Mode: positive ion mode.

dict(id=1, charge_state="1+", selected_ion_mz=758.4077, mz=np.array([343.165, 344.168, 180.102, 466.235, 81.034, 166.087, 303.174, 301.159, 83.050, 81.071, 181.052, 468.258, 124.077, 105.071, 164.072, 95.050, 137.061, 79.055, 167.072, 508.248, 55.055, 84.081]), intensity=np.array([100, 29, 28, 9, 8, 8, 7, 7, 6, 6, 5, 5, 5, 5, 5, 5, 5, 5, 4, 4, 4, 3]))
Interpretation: By mass alone: 83.050 C5H7O+, 81.071 C6H9+. Observed at 3.7 min.

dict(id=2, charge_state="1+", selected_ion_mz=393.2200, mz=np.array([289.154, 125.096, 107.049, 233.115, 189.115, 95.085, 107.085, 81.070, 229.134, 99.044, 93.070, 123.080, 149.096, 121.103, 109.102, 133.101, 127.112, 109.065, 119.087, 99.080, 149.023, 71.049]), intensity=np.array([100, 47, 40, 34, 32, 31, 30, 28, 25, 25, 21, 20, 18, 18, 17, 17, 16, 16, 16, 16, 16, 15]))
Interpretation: By mass alone: 133.101 C10H13+, 107.085 C8H11+, 95.085 C7H11+, 93.070 C7H9+, 81.070 C6H9+. Observed at 4.0 min.

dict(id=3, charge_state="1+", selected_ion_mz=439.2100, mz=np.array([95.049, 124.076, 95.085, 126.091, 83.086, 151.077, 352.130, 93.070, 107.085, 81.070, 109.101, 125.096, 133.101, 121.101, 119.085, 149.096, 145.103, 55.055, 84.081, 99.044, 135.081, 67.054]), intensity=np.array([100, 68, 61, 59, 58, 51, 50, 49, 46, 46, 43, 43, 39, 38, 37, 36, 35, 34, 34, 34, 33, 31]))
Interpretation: By mass alone: 135.081 C9H11O+, 133.101 C10H13+, 121.101 C9H13+, 119.085 C9H11+, 109.101 C8H13+, 107.085 C8H11+, 95.085 C7H11+, 93.070 C7H9+, 84.081 C5H10N+, 83.086 C6H11+, 81.070 C6H9+, 67.054 C5H7+, 55.055 C4H7+. Observed at 3.9 min.

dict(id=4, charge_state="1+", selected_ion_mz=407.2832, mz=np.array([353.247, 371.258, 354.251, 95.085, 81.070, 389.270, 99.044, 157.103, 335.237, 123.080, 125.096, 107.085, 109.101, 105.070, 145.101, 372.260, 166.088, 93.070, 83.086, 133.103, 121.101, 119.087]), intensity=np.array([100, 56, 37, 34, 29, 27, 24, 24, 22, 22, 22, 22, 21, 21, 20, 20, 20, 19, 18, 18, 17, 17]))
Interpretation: By mass alone: 145.101 C11H13+, 121.101 C9H13+, 109.101 C8H13+, 107.085 C8H11+, 105.070 C8H9+, 95.085 C7H11+, 93.070 C7H9+, 83.086 C6H11+, 81.070 C6H9+. Observed at 3.8 min.

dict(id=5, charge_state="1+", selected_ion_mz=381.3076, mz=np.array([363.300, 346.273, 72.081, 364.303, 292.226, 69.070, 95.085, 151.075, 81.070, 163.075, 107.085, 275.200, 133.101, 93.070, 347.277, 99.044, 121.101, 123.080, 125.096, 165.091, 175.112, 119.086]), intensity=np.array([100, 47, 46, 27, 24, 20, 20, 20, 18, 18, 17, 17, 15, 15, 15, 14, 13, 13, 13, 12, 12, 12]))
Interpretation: Ion formula probably C22H41N2O3+. Confidence 0.56. Observed at 4.0 min.
Fragment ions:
  69.070 = C5H9+
  72.081 = C4H10N+
  81.070 = C6H9+
  93.070 = C7H9+
  95.085 = C7H11+
  99.044 = C5H7O2+
  107.085 = C8H11+
  119.086 = C9H11+
  121.101 = C9H13+
  133.101 = C10H13+
  151.075 = C9H11O2+
  163.075 = C10H11O2+
  165.091 = C10H13O2+
  175.112 = C12H15O+
  292.226 = C18H30NO2+ loss of C4H11NO
  346.273 = C22H36NO2+ loss of H2O + NH3
  363.300 = C22H39N2O2+ loss of H2O

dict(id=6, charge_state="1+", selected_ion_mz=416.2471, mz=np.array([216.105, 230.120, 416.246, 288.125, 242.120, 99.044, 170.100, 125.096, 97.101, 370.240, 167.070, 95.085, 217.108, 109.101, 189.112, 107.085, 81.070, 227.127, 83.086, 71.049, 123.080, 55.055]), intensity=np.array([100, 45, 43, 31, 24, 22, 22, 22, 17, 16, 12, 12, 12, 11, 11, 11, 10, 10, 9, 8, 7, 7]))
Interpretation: Losses from the precursor: CH2O2 to 370.240. Formula candidates: C21H38NO5S+ (score 0.73, explains 100%). Top candidate: [M+H]+ of C21H37NO5S. Under C21H38NO5S+: fragment formulas: 370.240 C20H36NO3S+, 288.125 C13H22NO4S+, 242.120 C12H20NO2S+, 230.120 C11H20NO2S+, 227.127 C12H19O4+, 216.105 C10H18NO2S+, 189.112 C9H17O4+, 170.100 C9H16NS+, 167.070 C9H11O3+, 109.101 C8H13+, 107.085 C8H11+, 99.044 C5H7O2+, 97.101 C7H13+, 95.085 C7H11+, 83.086 C6H11+, 81.070 C6H9+, 71.049 C4H7O+, 55.055 C4H7+. Observed at 4.0 min.

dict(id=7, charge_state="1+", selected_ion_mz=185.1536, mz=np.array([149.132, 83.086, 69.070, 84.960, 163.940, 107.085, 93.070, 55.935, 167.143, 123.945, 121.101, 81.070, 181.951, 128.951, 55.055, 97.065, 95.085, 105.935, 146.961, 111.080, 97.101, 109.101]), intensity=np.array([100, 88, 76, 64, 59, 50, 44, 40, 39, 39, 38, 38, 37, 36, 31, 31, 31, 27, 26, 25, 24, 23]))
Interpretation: Likely delta-Undecalactone, CCCCCCC1CCCC(=O)O1 or a close isomer (C11H20O2, [M+H]+). Confidence 0.75. Observed at 3.7 min.
Structure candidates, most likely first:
  delta-Undecalactone, CCCCCCC1CCCC(=O)O1 as [M+H]+ 0.15
  11-hydroxyundecanoic acid, O=C(O)CCCCCCCCCCO as [M+H-H2O]+ 0.06
  CCCCCCC1(C)CCC(=O)O1 as [M+H]+ 0.04
  not listed 0.75
Fragment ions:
  55.055 = C4H7+
  69.070 = C5H9+
  81.070 = C6H9+
  83.086 = C6H11+
  93.070 = C7H9+ loss of C4H12O2
  95.085 = C7H11+ loss of C4H10O2
  97.065 = C6H9O+ loss of C5H12O
  97.101 = C7H13+ loss of C4H8O2
  107.085 = C8H11+ loss of C3H10O2
  109.101 = C8H13+ loss of C3H8O2
  111.080 = C7H11O+ loss of C4H10O
  121.101 = C9H13+ loss of C2H8O2
  149.132 = C11H17+ loss of 2 H2O
  167.143 = C11H19O+ loss of H2O

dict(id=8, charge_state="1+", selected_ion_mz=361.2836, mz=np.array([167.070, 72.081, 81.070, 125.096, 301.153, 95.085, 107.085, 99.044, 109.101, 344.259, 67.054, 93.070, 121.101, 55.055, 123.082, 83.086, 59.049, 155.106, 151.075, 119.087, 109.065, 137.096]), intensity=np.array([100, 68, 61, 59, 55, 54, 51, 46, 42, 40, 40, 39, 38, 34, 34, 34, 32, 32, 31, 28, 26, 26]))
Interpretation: Losses from the precursor: NH3 to 344.259. By mass alone: 121.101 C9H13+, 109.101 C8H13+, 107.085 C8H11+, 95.085 C7H11+, 93.070 C7H9+, 83.086 C6H11+, 81.070 C6H9+, 72.081 C4H10N+, 67.054 C5H7+, 59.049 C3H7O+, 55.055 C4H7+. Observed at 3.8 min.

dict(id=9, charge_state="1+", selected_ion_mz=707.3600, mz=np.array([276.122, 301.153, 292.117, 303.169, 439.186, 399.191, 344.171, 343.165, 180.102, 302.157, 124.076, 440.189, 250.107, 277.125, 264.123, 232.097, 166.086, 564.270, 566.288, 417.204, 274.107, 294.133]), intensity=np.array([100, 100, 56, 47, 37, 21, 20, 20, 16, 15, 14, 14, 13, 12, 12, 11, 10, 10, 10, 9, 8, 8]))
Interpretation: Not annotated. Observed at 3.8 min.

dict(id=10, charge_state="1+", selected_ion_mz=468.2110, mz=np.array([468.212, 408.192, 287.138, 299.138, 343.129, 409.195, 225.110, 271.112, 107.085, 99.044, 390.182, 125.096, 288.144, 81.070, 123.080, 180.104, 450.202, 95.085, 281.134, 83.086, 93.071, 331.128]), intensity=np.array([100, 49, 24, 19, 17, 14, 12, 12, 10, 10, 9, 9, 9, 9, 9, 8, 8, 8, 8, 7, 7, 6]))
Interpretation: Losses from the precursor: H2O to 450.202, C2H4O2 to 408.192. By mass alone: 107.085 C8H11+, 95.085 C7H11+, 93.071 C7H9+, 83.086 C6H11+, 81.070 C6H9+. Observed at 3.8 min.

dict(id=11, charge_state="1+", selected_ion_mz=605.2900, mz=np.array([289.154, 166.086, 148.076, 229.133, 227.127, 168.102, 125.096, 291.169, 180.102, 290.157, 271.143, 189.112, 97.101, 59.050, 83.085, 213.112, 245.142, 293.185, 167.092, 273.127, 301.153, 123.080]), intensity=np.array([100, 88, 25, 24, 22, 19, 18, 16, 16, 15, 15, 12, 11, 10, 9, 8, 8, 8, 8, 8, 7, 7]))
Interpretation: By mass alone: 97.101 C7H13+, 83.085 C6H11+, 59.050 C3H7O+. Observed at 4.1 min.

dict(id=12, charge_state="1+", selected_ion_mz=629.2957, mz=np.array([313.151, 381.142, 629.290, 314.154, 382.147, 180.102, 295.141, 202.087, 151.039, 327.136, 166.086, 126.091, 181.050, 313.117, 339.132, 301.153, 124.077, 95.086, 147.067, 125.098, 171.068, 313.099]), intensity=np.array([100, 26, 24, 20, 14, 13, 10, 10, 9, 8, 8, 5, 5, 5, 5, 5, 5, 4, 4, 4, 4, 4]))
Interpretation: Ion C33H42N4NaO7+, likely [M+Na]+ of C33H42N4O7; structure open. Class: Tetrapyrroles and derivatives. Confidence 0.79. Observed at 3.8 min.
Fragment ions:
  95.086 = C7H11+
  126.091 = C7H12NO+
  147.067 = C7H7N4+
  151.039 = C8H7O3+
  166.086 = C9H12NO2+
  180.102 = C10H14NO2+
  202.087 = C12H12NO2+
  629.290 = precursor

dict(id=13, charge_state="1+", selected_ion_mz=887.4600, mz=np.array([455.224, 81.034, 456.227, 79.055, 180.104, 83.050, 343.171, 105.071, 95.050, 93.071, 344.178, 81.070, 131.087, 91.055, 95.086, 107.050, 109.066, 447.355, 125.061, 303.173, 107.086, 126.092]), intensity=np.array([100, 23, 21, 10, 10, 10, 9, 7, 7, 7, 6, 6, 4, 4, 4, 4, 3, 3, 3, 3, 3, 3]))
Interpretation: By mass alone: 95.050 C6H7O+, 93.071 C7H9+, 83.050 C5H7O+, 81.070 C6H9+, 79.055 C6H7+. Observed at 3.9 min.

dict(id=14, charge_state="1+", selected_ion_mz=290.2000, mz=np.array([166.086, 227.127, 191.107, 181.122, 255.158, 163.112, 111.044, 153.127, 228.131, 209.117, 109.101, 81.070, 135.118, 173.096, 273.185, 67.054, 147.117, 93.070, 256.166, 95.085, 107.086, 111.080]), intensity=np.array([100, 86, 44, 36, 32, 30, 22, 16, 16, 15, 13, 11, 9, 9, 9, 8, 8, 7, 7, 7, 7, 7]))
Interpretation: By mass alone: 109.101 C8H13+, 95.085 C7H11+, 81.070 C6H9+, 67.054 C5H7+. Observed at 4.0 min.

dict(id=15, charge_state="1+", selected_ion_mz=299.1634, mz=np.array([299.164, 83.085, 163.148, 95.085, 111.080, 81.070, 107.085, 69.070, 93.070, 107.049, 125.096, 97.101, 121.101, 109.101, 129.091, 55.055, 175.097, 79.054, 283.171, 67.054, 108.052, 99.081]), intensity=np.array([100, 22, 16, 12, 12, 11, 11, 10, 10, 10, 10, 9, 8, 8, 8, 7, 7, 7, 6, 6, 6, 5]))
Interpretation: Ion formula probably C19H23O3+. Confidence 0.78. Observed at 4.0 min.
Fragment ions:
  55.055 = C4H7+
  67.054 = C5H7+
  69.070 = C5H9+
  79.054 = C6H7+
  81.070 = C6H9+
  83.085 = C6H11+
  93.070 = C7H9+
  95.085 = C7H11+
  97.101 = C7H13+
  99.081 = C6H11O+
  107.049 = C7H7O+
  107.085 = C8H11+
  109.101 = C8H13+
  111.080 = C7H11O+
  121.101 = C9H13+
  129.091 = C7H13O2+
  163.148 = C12H19+
  299.164 = precursor

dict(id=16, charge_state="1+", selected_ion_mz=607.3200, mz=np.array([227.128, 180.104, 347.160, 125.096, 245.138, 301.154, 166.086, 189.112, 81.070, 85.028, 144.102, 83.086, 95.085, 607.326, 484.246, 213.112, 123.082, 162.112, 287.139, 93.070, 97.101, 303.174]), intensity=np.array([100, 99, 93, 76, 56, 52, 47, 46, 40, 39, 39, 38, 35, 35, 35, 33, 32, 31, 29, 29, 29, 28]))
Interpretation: By mass alone: 97.101 C7H13+, 95.085 C7H11+, 93.070 C7H9+, 85.028 C4H5O2+, 83.086 C6H11+, 81.070 C6H9+. Observed at 4.1 min.

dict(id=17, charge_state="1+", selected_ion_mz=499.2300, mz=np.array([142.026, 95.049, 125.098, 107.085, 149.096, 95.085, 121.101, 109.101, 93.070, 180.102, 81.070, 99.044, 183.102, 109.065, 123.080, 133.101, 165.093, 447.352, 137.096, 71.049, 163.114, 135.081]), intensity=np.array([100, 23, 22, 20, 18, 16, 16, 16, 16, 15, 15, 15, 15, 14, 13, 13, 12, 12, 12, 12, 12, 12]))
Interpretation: By mass alone: 137.096 C9H13O+, 133.101 C10H13+, 121.101 C9H13+, 109.101 C8H13+, 107.085 C8H11+, 95.085 C7H11+, 93.070 C7H9+, 81.070 C6H9+. Observed at 3.9 min.

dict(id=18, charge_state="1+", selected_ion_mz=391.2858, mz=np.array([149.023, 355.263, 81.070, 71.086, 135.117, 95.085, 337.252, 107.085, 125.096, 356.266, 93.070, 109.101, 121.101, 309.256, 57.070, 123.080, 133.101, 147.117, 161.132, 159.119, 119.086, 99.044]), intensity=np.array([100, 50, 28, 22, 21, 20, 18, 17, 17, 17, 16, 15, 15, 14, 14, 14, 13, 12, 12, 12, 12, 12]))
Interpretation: Ion formula probably C24H39O4+. Confidence 0.80. Observed at 3.7 min.
Fragment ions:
  57.070 = C4H9+
  71.086 = C5H11+
  81.070 = C6H9+
  93.070 = C7H9+
  95.085 = C7H11+
  99.044 = C5H7O2+
  107.085 = C8H11+
  109.101 = C8H13+
  119.086 = C9H11+
  121.101 = C9H13+
  133.101 = C10H13+
  135.117 = C10H15+
  147.117 = C11H15+
  149.023 = C8H5O3+
  161.132 = C12H17+
  309.256 = C23H33+ loss of CH6O4
  337.252 = C24H33O+ loss of 3 H2O
  355.263 = C24H35O2+ loss of 2 H2O

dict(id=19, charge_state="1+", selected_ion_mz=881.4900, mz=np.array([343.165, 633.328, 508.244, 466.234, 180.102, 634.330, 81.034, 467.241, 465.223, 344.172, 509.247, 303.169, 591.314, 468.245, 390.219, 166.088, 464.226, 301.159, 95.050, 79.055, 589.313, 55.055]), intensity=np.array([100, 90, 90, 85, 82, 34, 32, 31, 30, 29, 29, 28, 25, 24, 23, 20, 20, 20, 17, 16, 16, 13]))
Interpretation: By mass alone: 95.050 C6H7O+, 79.055 C6H7+, 55.055 C4H7+. Observed at 3.6 min.

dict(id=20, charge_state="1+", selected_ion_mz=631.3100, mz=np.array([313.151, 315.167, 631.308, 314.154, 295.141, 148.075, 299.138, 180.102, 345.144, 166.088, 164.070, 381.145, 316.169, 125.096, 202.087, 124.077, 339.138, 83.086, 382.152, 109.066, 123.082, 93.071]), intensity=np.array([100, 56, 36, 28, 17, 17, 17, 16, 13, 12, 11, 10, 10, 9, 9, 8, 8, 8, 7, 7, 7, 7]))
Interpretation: Ion formula probably C32H48NaO11+. This ion alone may not settle the call. Confidence 0.89. Observed at 3.8 min.
Fragment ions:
  83.086 = C6H11+
  93.071 = C7H9+
  109.066 = C7H9O+
  313.151 = C12H25O9+
  315.167 = C12H27O9+
  339.138 = C24H19O2+
  631.308 = precursor

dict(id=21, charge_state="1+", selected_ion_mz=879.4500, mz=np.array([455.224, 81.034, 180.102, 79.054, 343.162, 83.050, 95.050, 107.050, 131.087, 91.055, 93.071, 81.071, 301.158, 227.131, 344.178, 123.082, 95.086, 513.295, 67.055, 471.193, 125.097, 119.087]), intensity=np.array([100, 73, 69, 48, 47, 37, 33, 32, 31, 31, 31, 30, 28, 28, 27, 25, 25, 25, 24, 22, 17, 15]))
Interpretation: By mass alone: 95.086 C7H11+, 95.050 C6H7O+, 93.071 C7H9+, 91.055 C7H7+, 83.050 C5H7O+, 81.071 C6H9+, 79.054 C6H7+, 67.055 C5H7+. Observed at 3.9 min.

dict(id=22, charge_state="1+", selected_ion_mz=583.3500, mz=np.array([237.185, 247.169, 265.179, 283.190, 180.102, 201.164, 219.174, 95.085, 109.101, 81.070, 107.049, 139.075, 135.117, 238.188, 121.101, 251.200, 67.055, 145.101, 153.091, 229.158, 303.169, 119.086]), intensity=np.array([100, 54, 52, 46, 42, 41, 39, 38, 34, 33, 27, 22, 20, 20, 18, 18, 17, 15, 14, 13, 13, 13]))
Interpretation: Ion formula probably C31H51O10+. Confidence 0.63. Observed at 3.7 min.
Fragment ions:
  67.055 = C5H7+
  81.070 = C6H9+
  95.085 = C7H11+
  107.049 = C7H7O+
  109.101 = C8H13+
  119.086 = C9H11+
  121.101 = C9H13+
  135.117 = C10H15+
  139.075 = C8H11O2+
  145.101 = C11H13+
  153.091 = C9H13O2+
  201.164 = C15H21+
  219.174 = C15H23O+
  229.158 = C16H21O+
  237.185 = C15H25O2+
  247.169 = C16H23O2+
  251.200 = C16H27O2+
  265.179 = C16H25O3+
  283.190 = C16H27O4+

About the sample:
Organism: Homo sapiens
Acquired on: Q Exactive
Preparation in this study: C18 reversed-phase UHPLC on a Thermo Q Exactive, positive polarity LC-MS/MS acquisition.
Material: feces
Method: C18 RP-UHPLC, positive mode, Q Exactive
Data set: ONR HumanStudy
